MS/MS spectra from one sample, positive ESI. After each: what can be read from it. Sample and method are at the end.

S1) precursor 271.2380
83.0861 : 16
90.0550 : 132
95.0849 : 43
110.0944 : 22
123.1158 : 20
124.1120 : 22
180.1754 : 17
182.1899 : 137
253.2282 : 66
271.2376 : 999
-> Tentative composition C15H31N2O2+. It comes off at 4.9 min.
Fragment ions: 83.0861 = C6H11+; 90.0550 = C3H8NO2+; 95.0849 = C7H11+; 123.1158 = C9H15+; 124.1120 = C8H14N+; 182.1899 = C12H24N+ (C3H7NO2 lost); 271.2376 = C15H31N2O2+ precursor

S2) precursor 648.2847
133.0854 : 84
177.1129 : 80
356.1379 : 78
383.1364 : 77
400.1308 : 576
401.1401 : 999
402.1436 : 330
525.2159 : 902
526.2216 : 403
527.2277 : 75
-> By mass alone: 133.0854 C6H13O3+. Formula: undetermined. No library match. It comes off at 4.9 min.

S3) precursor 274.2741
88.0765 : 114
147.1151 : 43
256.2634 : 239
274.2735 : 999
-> The ion is C16H36NO2+. It comes off at 5.2 min.
Structure candidates, most likely first: Palmitic acid, CCCCCCCCCCCCCCCC(=O)O as [M+NH4]+: 0.30; Lauryldiethanolamine, CCCCCCCCCCCCN(CCO)CCO as [M+H]+: 0.09; none of these: 0.61
Fragment ions: 256.2634 = C16H34NO+ (H2O lost); 274.2735 = C16H36NO2+ precursor

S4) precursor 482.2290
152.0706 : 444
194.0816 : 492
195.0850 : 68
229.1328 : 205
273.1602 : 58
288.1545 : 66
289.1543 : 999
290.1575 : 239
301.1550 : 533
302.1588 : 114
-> C26H32N3O6+; most likely C26H31N3O6 as [M+H]+. No structure assigned. It comes off at 5.5 min.
Fragment ions: 152.0706 = C8H10NO2+; 229.1328 = C14H17N2O+; 288.1545 = C12H22N3O5+; 289.1543 = C16H21N2O3+

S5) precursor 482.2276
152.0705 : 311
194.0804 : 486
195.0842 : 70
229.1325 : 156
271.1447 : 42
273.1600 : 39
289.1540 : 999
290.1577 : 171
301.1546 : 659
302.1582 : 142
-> C26H32N3O6+; most likely C26H31N3O6 as [M+H]+. No structure assigned. It comes off at 5.5 min.
Fragment ions: 152.0705 = C8H10NO2+; 194.0804 = C10H12NO3+; 229.1325 = C14H17N2O+; 289.1540 = C16H21N2O3+; 301.1546 = C17H21N2O3+

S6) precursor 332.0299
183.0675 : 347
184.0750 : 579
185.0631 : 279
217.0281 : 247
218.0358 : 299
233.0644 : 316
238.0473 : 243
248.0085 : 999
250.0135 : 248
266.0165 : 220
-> Formula: undetermined. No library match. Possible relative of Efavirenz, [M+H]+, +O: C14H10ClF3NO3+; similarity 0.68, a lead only. It comes off at 5.6 min.

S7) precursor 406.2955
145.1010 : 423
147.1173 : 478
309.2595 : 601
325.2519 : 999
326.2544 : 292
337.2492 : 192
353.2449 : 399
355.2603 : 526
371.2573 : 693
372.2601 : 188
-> C24H40NO4+; most likely C24H36O4 as [M+NH4]+. No structure assigned. It comes off at 5.7 min.

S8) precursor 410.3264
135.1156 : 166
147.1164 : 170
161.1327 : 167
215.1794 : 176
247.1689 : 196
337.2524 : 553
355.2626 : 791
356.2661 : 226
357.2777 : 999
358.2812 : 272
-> [M+NH4]+ of C24H40O4; probably Deoxycholic acid, CC(CCC(=O)O)C1CCC2C3CCC4CC(O)CCC4(C)C3CC(O)C12C or a near isomer. Likely class: Steroids and steroid derivatives. It comes off at 5.9 min.
Structure candidates for C24H40O4 [M+NH4]+, most likely first: Deoxycholic acid, CC(CCC(=O)O)C1CCC2C3CCC4CC(O)CCC4(C)C3CC(O)C12C: 0.15; Hyodeoxycholic acid, CC(CCC(=O)O)C1CCC2C3CC(O)C4CC(O)CCC4(C)C3CCC12C: 0.11; ChenoDeoxyCholic acid, CC(CCC(=O)O)C1CCC2C3C(O)CC4CC(O)CCC4(C)C3CCC12C: 0.07; CC1CCC2(C)C(C1)CC(O)C1C3CCC(C(C)CCC(=O)O)C3C(O)CC12: 0.06; CC(CCC(=O)O)C1CCC2C3CCC4CC(O)CCC4(C)C3C(O)CC12C: 0.04; none of these: 0.57
Fragment ions: 135.1156 = C10H15+; 147.1164 = C11H15+; 161.1327 = C12H17+; 215.1794 = C16H23+; 357.2777 = C24H37O2+ (2 H2O + NH3 lost)

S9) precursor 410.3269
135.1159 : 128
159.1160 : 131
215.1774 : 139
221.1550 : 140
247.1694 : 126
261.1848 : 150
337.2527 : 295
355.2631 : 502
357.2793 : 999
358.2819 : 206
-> The ion is C24H44NO4+. It comes off at 6.0 min.

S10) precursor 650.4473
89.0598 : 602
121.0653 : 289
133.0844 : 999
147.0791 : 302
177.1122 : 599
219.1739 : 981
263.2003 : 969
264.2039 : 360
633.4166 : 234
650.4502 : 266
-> The ion is C33H64NO11+. Likely class: Benzene and substituted derivatives. It comes off at 6.4 min.
Fragment ions: 89.0598 = C4H9O2+; 121.0653 = C8H9O+; 147.0791 = C10H11O+; 177.1122 = C8H17O4+; 219.1739 = C15H23O+; 263.2003 = C17H27O2+; 633.4166 = C33H61O11+ (NH3 lost); 650.4502 = C33H64NO11+ precursor

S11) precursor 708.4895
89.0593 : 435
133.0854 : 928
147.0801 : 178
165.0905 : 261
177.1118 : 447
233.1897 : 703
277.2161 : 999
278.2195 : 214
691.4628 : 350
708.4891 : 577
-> C36H70NO12+; most likely C36H66O12 as [M+NH4]+. No structure assigned. It comes off at 6.6 min.
Structure candidates for C36H66O12 [M+NH4]+, most likely first: Octoxynol-11, CC(C)(C)CC(C)(C)c1ccc(OCCOCCOCCOCCOCCOCCOCCOCCOCCOCCOCCO)cc1: 0.41; CCCCCCCCc1ccc(OCCOCCOCCOCCOCCOCCOCCOCCOCCOCCOCCO)cc1: 0.20; none of these: 0.39
Fragment ions: 89.0593 = C4H9O2+; 133.0854 = C6H13O3+; 147.0801 = C10H11O+; 165.0905 = C10H13O2+; 177.1118 = C8H17O4+; 233.1897 = C16H25O+; 277.2161 = C18H29O2+; 708.4891 = C36H70NO12+ precursor

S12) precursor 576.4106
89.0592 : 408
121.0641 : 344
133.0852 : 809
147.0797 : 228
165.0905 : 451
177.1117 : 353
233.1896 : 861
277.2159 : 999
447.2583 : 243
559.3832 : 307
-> Tentatively Anapoe-X-114, CC(C)(C)CC(C)(C)c1ccc(OCCOCCOCCOCCOCCOCCOCCOCCO)cc1 (C30H54O9, [M+NH4]+). It comes off at 6.6 min.
Structure candidates for C30H54O9 [M+NH4]+, most likely first: Anapoe-X-114, CC(C)(C)CC(C)(C)c1ccc(OCCOCCOCCOCCOCCOCCOCCOCCO)cc1: 0.59; none of these: 0.41
Fragment ions: 89.0592 = C4H9O2+; 121.0641 = C8H9O+; 133.0852 = C6H13O3+; 147.0797 = C10H11O+; 165.0905 = C10H13O2+; 177.1117 = C8H17O4+; 233.1896 = C16H25O+; 277.2159 = C18H29O2+; 447.2583 = C22H39O9+; 559.3832 = C30H55O9+ (NH3 lost)

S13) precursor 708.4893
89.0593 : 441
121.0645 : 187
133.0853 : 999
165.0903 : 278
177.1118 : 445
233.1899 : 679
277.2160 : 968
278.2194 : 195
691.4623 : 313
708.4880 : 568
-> C36H70NO12+; most likely C36H66O12 as [M+NH4]+. No structure assigned. It comes off at 6.7 min.
Structure candidates for C36H66O12 [M+NH4]+, most likely first: Octoxynol-11, CC(C)(C)CC(C)(C)c1ccc(OCCOCCOCCOCCOCCOCCOCCOCCOCCOCCOCCO)cc1: 0.41; CCCCCCCCc1ccc(OCCOCCOCCOCCOCCOCCOCCOCCOCCOCCOCCO)cc1: 0.20; none of these: 0.39
Fragment ions: 89.0593 = C4H9O2+; 121.0645 = C8H9O+; 133.0853 = C6H13O3+; 165.0903 = C10H13O2+; 177.1118 = C8H17O4+; 233.1899 = C16H25O+; 277.2160 = C18H29O2+; 691.4623 = C36H67O12+ (NH3 lost); 708.4880 = C36H70NO12+ precursor

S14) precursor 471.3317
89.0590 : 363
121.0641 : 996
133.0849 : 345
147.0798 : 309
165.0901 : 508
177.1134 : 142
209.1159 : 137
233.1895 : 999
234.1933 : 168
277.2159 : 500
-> Tentatively CC(C)(C)CC(C)(C)c1ccc(OCCOCCOCCOCCOCCOCCO)cc1 (C26H46O7, [M+H]+). It comes off at 6.7 min.
Structure candidates for C26H46O7 [M+H]+, most likely first: CC(C)(C)CC(C)(C)c1ccc(OCCOCCOCCOCCOCCOCCO)cc1: 0.64; none of these: 0.36
Fragment ions: 121.0641 = C8H9O+; 147.0798 = C10H11O+; 165.0901 = C10H13O2+; 209.1159 = C12H17O3+; 233.1895 = C16H25O+; 277.2159 = C18H29O2+

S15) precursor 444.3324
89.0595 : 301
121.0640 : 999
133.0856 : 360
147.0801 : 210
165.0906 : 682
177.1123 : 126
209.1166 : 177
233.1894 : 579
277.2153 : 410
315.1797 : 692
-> Tentatively CC(C)(C)CC(C)(C)c1ccc(OCCOCCOCCOCCOCCO)cc1 (C24H42O6, [M+NH4]+). It comes off at 6.7 min.
Structure candidates for C24H42O6 [M+NH4]+, most likely first: CC(C)(C)CC(C)(C)c1ccc(OCCOCCOCCOCCOCCO)cc1: 0.68; CCCCCC(C)(C)c1ccc(OCCOCCOCCOCCOCCO)cc1: 0.04; none of these: 0.28
Fragment ions: 121.0640 = C8H9O+; 147.0801 = C10H11O+; 165.0906 = C10H13O2+; 209.1166 = C12H17O3+; 233.1894 = C16H25O+; 315.1797 = C16H27O6+

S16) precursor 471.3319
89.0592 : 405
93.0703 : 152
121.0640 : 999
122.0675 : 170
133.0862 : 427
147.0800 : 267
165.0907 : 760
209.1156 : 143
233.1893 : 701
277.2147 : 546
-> Tentatively CC(C)(C)CC(C)(C)c1ccc(OCCOCCOCCOCCOCCOCCO)cc1 (C26H46O7, [M+H]+). It comes off at 6.7 min.
Structure candidates for C26H46O7 [M+H]+, most likely first: CC(C)(C)CC(C)(C)c1ccc(OCCOCCOCCOCCOCCOCCO)cc1: 0.64; none of these: 0.36
Fragment ions: 93.0703 = C7H9+; 121.0640 = C8H9O+; 147.0800 = C10H11O+; 165.0907 = C10H13O2+; 209.1156 = C12H17O3+; 233.1893 = C16H25O+; 277.2147 = C18H29O2+

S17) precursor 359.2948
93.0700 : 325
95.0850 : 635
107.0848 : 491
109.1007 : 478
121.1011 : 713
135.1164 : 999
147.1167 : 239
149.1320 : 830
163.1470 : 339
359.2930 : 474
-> Tentatively Lithocholic acid, CC(CCC(=O)O)C1CCC2C3CCC4CC(O)CCC4(C)C3CCC12C (C24H40O3, [M+H-H2O]+). It comes off at 6.8 min.
Structure candidates for C24H40O3 [M+H-H2O]+, most likely first: Lithocholic acid, CC(CCC(=O)O)C1CCC2C3CCC4CC(O)CCC4(C)C3CCC12C: 0.61; CC(CCC(=O)O)C1CCC2C3CCC4CCCC(O)C4(C)C3CCC12C: 0.04; 7alpha-Hydroxy-5beta-cholan-24-oic Acid, CC(CCC(=O)O)C1CCC2C3C(O)CC4CCCCC4(C)C3CCC12C: 0.03; none of these: 0.32
Fragment ions: 93.0700 = C7H9+; 95.0850 = C7H11+; 107.0848 = C8H11+; 109.1007 = C8H13+; 121.1011 = C9H13+; 135.1164 = C10H15+; 147.1167 = C11H15+; 149.1320 = C11H17+; 163.1470 = C12H19+; 359.2930 = C24H39O2+ precursor

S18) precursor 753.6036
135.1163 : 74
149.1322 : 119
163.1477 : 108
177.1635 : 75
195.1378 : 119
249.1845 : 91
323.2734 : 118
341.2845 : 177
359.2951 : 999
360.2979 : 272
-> The ion is C48H81O6+. It comes off at 6.9 min.

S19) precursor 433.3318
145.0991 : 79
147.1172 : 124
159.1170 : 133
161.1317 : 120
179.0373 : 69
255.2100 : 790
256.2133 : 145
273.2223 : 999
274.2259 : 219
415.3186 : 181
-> Losses from the precursor: H2O to 415.3186. By mass alone: 161.1317 C12H17+. Formula: undetermined. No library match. It comes off at 6.9 min.

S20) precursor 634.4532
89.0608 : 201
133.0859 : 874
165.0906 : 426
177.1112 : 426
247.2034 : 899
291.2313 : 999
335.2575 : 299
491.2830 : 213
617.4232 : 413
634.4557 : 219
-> Tentatively Nonoxynol-9, CCCCCCCCCc1ccc(OCCOCCOCCOCCOCCOCCOCCOCCOCCO)cc1 (C33H60O10, [M+NH4]+). It comes off at 6.9 min.
Structure candidates for C33H60O10 [M+NH4]+, most likely first: Nonoxynol-9, CCCCCCCCCc1ccc(OCCOCCOCCOCCOCCOCCOCCOCCOCCO)cc1: 0.53; CCC(C)CCC(CC)c1ccc(OCCOCCOCCOCCOCCOCCOCCOCCOCCO)cc1: 0.07; CCC(C)CC(C)(CC)c1ccc(OCCOCCOCCOCCOCCOCCOCCOCCOCCO)cc1: 0.06; CCCCCCC(C)(C)c1ccc(OCCOCCOCCOCCOCCOCCOCCOCCOCCO)cc1: 0.05; none of these: 0.29
Fragment ions: 133.0859 = C6H13O3+; 165.0906 = C10H13O2+; 177.1112 = C8H17O4+; 291.2313 = C19H31O2+; 335.2575 = C21H35O3+; 491.2830 = C24H43O10+; 617.4232 = C33H61O10+ (NH3 lost); 634.4557 = C33H64NO10+ precursor

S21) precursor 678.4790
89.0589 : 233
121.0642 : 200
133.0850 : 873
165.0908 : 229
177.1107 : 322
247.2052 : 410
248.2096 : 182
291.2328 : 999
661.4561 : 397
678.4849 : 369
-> Tentative composition C35H68NO11+. It comes off at 6.9 min.
Fragment ions: 89.0589 = C4H9O2+; 121.0642 = C8H9O+; 133.0850 = C6H13O3+; 165.0908 = C10H13O2+; 177.1107 = C8H17O4+; 247.2052 = C17H27O+

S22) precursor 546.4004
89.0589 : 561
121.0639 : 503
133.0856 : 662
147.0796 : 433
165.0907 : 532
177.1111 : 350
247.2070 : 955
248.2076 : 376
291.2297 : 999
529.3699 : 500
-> The ion is C29H56NO8+. This scan alone may not settle the call. It comes off at 6.9 min.

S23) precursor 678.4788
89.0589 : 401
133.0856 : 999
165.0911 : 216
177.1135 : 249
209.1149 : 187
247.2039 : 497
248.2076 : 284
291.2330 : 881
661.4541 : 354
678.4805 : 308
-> The ion is C35H68NO11+. This scan alone may not settle the call. It comes off at 6.9 min.
Fragment ions: 89.0589 = C4H9O2+; 133.0856 = C6H13O3+; 165.0911 = C10H13O2+; 177.1135 = C11H15NO+•; 247.2039 = C17H27O+; 678.4805 = C35H68NO11+ precursor

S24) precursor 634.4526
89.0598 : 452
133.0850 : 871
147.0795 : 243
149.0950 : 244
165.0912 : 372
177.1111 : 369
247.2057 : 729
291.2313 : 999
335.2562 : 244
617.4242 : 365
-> Tentatively Nonoxynol-9, CCCCCCCCCc1ccc(OCCOCCOCCOCCOCCOCCOCCOCCOCCO)cc1 (C33H60O10, [M+NH4]+). It comes off at 6.9 min.
Structure candidates for C33H60O10 [M+NH4]+, most likely first: Nonoxynol-9, CCCCCCCCCc1ccc(OCCOCCOCCOCCOCCOCCOCCOCCOCCO)cc1: 0.53; CCC(C)CCC(CC)c1ccc(OCCOCCOCCOCCOCCOCCOCCOCCOCCO)cc1: 0.07; CCC(C)CC(C)(CC)c1ccc(OCCOCCOCCOCCOCCOCCOCCOCCOCCO)cc1: 0.06; CCCCCCC(C)(C)c1ccc(OCCOCCOCCOCCOCCOCCOCCOCCOCCO)cc1: 0.05; none of these: 0.29
Fragment ions: 89.0598 = C4H9O2+; 133.0850 = C6H13O3+; 147.0795 = C10H11O+; 149.0950 = C10H13O+; 165.0912 = C10H13O2+; 177.1111 = C8H17O4+; 291.2313 = C19H31O2+; 335.2562 = C21H35O3+; 617.4242 = C33H61O10+ (NH3 lost)

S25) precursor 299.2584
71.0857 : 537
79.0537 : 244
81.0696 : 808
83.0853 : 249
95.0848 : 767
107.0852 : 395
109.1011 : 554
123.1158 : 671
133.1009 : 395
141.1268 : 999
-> Tentatively 10-Oxooctadecanoic acid, CCCCCCCCC(=O)CCCCCCCCC(=O)O (C18H34O3, [M+H]+). It comes off at 7.2 min.
Structure candidates for C18H34O3 [M+H]+, most likely first: 10-Oxooctadecanoic acid, CCCCCCCCC(=O)CCCCCCCCC(=O)O: 0.65; none of these: 0.35
Fragment ions: 71.0857 = C5H11+; 79.0537 = C6H7+; 81.0696 = C6H9+; 83.0853 = C6H11+; 95.0848 = C7H11+; 107.0852 = C8H11+; 109.1011 = C8H13+; 123.1158 = C9H15+; 133.1009 = C10H13+; 141.1268 = C9H17O+

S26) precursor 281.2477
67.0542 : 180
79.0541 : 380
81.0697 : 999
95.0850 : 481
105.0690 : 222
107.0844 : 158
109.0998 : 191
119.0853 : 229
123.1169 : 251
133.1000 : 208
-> A weak lead: FA 18:1;O, C18H34O3, [M+H-H2O]+. It comes off at 7.2 min.
Fragment ions: 67.0542 = C5H7+; 79.0541 = C6H7+; 81.0697 = C6H9+; 95.0850 = C7H11+; 105.0690 = C8H9+; 107.0844 = C8H11+; 109.0998 = C8H13+; 119.0853 = C9H11+; 123.1169 = C9H15+; 133.1000 = C10H13+

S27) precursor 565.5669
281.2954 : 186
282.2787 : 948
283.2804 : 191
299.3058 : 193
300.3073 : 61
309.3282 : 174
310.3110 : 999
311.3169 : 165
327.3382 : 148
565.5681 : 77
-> Tentative composition C36H73N2O2+. The call may need more than this one scan. It comes off at 9.4 min.

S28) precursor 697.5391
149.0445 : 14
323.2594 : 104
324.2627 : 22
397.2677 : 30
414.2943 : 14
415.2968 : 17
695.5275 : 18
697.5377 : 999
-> Tentative composition C42H74NaO6+. Another ion of the same compound would help confirm this. It comes off at 9.6 min.

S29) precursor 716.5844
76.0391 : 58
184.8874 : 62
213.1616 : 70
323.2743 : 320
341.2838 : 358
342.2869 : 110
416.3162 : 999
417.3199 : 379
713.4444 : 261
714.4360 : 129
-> The ion is C44H78NO6+. It comes off at 9.7 min.

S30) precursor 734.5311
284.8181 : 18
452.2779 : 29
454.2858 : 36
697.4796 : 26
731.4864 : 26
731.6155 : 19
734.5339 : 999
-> Tentative composition C44H73NNaO6+. This scan alone may not settle the call. It comes off at 9.9 min.

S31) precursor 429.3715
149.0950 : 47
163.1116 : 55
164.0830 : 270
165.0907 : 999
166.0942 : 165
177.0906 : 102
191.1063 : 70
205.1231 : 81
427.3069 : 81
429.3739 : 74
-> C29H49O2+; most likely C29H48O2 as [M+H]+. No structure assigned. It comes off at 10.3 min.
Structure candidates for C29H48O2 [M+H]+, most likely first: C=C(C)CCCC(C)CCCC(C)CCCC1(C)CCc2c(C)c(O)c(C)c(C)c2O1: 0.30; C=C(C)C(CCC(C)CCCC(C)C)CCC1(C)CCc2c(C)c(O)c(C)c(C)c2O1: 0.03; none of these: 0.67
Fragment ions: 149.0950 = C10H13O+; 163.1116 = C11H15O+; 164.0830 = C10H12O2+•; 165.0907 = C10H13O2+; 177.0906 = C11H13O2+; 191.1063 = C12H15O2+; 429.3739 = C29H49O2+ precursor

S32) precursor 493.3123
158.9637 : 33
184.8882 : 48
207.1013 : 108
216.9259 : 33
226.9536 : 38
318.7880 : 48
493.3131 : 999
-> Tentative composition C26H46NaO7+. Another ion of the same compound would help confirm this. It comes off at 10.6 min.

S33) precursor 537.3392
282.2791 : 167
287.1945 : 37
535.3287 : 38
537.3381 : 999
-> Tentative composition C28H50NaO8+. Another ion of the same compound would help confirm this. It comes off at 10.8 min.

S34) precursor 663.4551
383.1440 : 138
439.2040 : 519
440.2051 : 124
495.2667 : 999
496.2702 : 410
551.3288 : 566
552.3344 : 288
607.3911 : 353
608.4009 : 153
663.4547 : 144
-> The ion is C42H64O4P+. It comes off at 10.9 min.

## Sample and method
Sample origin: Homo sapiens
MS platform: maXis
Preparation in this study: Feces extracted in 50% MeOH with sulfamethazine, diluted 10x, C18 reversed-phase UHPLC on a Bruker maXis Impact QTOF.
Material: feces
Treatment: with buffer
Clinical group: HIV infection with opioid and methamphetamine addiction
Method: C18 RP-UHPLC, Bruker maXis Impact
Extract: 50% methanol
Title: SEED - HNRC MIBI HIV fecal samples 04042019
